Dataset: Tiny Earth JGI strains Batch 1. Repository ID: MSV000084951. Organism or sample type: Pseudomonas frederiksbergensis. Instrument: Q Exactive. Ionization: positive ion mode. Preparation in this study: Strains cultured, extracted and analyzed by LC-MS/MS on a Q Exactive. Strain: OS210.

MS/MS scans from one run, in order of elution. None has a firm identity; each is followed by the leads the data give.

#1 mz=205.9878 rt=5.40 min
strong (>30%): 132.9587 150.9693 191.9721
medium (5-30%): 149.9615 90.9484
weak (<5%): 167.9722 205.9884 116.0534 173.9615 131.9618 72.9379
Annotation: Likely inorganic or metal-containing ion.

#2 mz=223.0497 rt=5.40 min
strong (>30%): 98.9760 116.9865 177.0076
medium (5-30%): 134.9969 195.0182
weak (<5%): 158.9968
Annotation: Likely calcium adduct ion: CaC6H15O6+.

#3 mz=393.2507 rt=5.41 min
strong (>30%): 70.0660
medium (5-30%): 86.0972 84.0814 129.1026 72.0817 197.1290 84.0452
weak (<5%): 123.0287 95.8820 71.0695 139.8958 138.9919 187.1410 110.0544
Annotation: Best ion formula, uncertain: C20H33N4O4+.
Annotated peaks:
- 70.0660 C4H8N+
- 72.0817 C4H10N+
- 84.0452 C4H6NO+
- 84.0814 C5H10N+
- 86.0972 C5H12N+
- 129.1026 C6H13N2O+
- 197.1290 C10H17N2O2+
